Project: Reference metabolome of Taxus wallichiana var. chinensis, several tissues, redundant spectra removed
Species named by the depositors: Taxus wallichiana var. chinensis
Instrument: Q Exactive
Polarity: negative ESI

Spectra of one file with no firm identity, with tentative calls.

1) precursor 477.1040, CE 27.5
vs, above 50% of base peak: 300.0276 [C15H8O7-•] 315.0512 [C16H11O7-] | m, 5-20%: 477.1046 [C22H21O12- (precursor)] 155.1078 59.0138 [C2H3O2-] | w, below 5%: 71.0137 [C3H3O2-] 137.0972 167.0715 182.0458 199.0972 385.1863 89.0244 183.0488 299.0207
ID: [M-H]- of C22H22O12; a weak lead is Neochilenin, COc1c(-c2ccc(OC3OC(CO)C(O)C(O)C3O)c(O)c2)oc2cc(O)cc(O)c2c1=O or something close to it. Class: Flavonoids.

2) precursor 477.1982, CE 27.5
vs, above 50% of base peak: 155.1078 [C9H15O2-] 403.1614 [C18H27O10- loss of C3H6O2] 477.1968 [C21H33O12- (precursor)] 137.0973 [C9H13O-] | s, 20-50%: 199.0975 [C10H15O4-] 181.0870 [C10H13O3-] | m, 5-20%: 150.0563 59.0138 [C2H3O2-] 71.0138 [C3H3O2-] 101.0244 [C4H5O3-] 182.0458 183.0491 161.0452 [C6H9O5-] 73.0295 [C3H5O2-] 315.0536 85.0297 [C4H5O2-] 113.0243 [C5H5O3-] 152.0479 299.0195 361.1509 [C16H25O9-] 89.0244 [C3H5O3-] 241.1079 [C12H17O5-] 197.1185 [C11H17O3-] 315.1357 301.1298 [C14H21O7-] 131.0349 [C5H7O4-] 211.1338 [C12H19O3-] 151.0038 359.1721 [C17H27O8-] | w, below 5%: 314.0444 300.0263 87.0085 [C3H3O3-] 221.0665 [C8H13O7-] 99.0089 153.0506 149.0482
ID: Tentative composition C21H33O12-.

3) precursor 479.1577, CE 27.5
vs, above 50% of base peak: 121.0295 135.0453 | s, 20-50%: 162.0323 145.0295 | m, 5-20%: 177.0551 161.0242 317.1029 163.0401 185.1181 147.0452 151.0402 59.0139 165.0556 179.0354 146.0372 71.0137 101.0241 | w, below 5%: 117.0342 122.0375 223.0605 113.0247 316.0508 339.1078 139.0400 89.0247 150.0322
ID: Fragments with one fitting formula: 101.0241 C4H5O3-, 71.0137 C3H3O2-, 59.0139 C2H3O2-. Formula candidates: C24H23N4O7- 0.39. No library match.

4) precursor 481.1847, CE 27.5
vs, above 50% of base peak: 481.1847 [C21H34ClO10- (precursor)] | m, 5-20%: 445.2103 71.0137 [C3H3O2-] | w, below 5%: 59.0138 [C2H3O2-] 89.0244 [C3H5O3-] 101.0245 [C4H5O3-] 113.0244 [C5H5O3-] 313.1643 427.7073 87.9339 301.3648 330.2407 98.0151 135.0669 [C5H11O4-] 97.8664 111.0098 [C5H3O3-] 68.8844
ID: Tentative composition C21H34ClO10-.

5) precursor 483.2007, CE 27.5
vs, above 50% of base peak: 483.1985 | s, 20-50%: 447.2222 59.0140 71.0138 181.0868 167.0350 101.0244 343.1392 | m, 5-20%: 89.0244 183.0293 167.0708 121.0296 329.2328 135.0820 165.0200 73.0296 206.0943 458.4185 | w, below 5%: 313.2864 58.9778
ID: Fragments with one fitting formula: 135.0820 C9H11O-, 101.0244 C4H5O3-, 89.0244 C3H5O3-, 73.0296 C3H5O2-, 71.0138 C3H3O2-, 59.0140 C2H3O2-. Possible markers: 89.0244 (lactate). No formula scored well. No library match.

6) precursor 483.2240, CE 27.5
vs, above 50% of base peak: 59.0139 [C2H3O2-] | s, 20-50%: 483.2228 [C24H35O10- (precursor)] | m, 5-20%: 405.1925 [C22H29O7- loss of C2H6O3] | w, below 5%: 361.1671 423.2020 125.0248
ID: Tentative composition C24H35O10-.
Structure candidates, most likely first: Lasiokaurinin, COCC1C(=O)C23C(O)C1CCC2C12COC3(O)C(O)C1C(C)(C)CCC2OC(C)=O as [M+HCOO]- (0.26); Taxumairol Q, CC(=O)OC1C2C3(OC(C)=O)COC3CC(O)C2(C)C(O)C(O)C2=C(C)C(O)CC21C(C)(C)O as [M-H]- (0.04); none of these (0.70)

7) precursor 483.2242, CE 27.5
vs, above 50% of base peak: 59.0139 [C2H3O2-] 305.1395 [C17H21O5-] | m, 5-20%: 163.0035 125.0245 [C6H5O3-] 269.1181 251.1081 [C17H15O2-] 365.1606 [C19H25O7-] 483.2226 [C24H35O10- (precursor)] | w, below 5%: 239.1074 [C16H15O2-] 223.1126 [C16H15O-] 241.1220 313.0301 267.1106 393.3159 225.0916 193.1010 240.0311 106.9514
ID: Tentative composition C24H35O10-.

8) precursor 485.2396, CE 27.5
vs, above 50% of base peak: 88.9880 [C2HO4-] | s, 20-50%: 395.2439 [C22H35O6- loss of C2H2O4] | m, 5-20%: 60.9931 [CHO3-] | w, below 5%: 447.1481 449.1641
ID: Tentative composition C24H37O10-.
